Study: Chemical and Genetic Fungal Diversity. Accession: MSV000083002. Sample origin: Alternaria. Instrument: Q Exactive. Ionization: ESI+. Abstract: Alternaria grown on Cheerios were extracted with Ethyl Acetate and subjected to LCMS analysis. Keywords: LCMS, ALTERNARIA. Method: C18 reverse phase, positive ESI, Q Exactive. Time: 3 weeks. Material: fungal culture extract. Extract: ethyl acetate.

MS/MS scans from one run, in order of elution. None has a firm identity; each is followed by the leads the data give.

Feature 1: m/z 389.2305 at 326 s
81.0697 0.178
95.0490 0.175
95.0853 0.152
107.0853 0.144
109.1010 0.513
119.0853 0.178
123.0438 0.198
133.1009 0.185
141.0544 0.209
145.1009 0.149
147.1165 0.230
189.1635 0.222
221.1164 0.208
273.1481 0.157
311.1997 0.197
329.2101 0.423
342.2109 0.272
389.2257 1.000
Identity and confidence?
Mass differences fit C2H4O2 to 329.2101. Fragments with one fitting formula: 147.1165 C11H15+, 145.1009 C11H13+, 141.0544 C7H9O3+, 133.1009 C10H13+, 123.0438 C7H7O2+, 119.0853 C9H11+, 109.1010 C8H13+, 107.0853 C8H11+, 95.0853 C7H11+, 95.0490 C6H7O+, 81.0697 C6H9+.

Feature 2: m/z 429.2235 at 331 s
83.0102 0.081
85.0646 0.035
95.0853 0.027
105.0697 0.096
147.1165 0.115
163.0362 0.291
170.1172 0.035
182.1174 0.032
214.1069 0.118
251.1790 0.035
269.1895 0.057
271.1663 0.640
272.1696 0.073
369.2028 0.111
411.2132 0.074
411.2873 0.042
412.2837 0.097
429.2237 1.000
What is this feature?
C23H34NaO6+; most likely C23H34O6 as [M+Na]+. No structure assigned.
Assigned peaks: 429.2237 precursor; 411.2132 C23H32NaO5+; 369.2028 C21H30NaO4+; 271.1663 C16H24NaO2+; 269.1895 C19H25O+; 251.1790 C19H23+; 163.0362 C7H8NaO3+; 147.1165 C11H15+; 105.0697 C8H9+; 95.0853 C7H11+; 85.0646 C5H9O+; 83.0102 C2H4NaO2+

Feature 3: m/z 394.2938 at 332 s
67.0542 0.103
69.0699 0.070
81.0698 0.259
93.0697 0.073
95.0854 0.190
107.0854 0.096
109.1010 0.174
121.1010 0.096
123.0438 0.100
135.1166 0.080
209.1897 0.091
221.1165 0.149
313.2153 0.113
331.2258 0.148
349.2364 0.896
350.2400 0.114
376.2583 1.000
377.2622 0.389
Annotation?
C23H40NO4+; most likely C23H36O4 as [M+NH4]+. No structure assigned.
Assigned peaks: 349.2364 C21H33O4+; 331.2258 C21H31O3+; 313.2153 C21H29O2+; 221.1165 C13H17O3+; 209.1897 C14H25O+; 135.1166 C10H15+; 123.0438 C7H7O2+; 109.1010 C8H13+; 107.0854 C8H11+; 95.0854 C7H11+; 93.0697 C7H9+; 81.0698 C6H9+; 69.0699 C5H9+; 67.0542 C5H7+
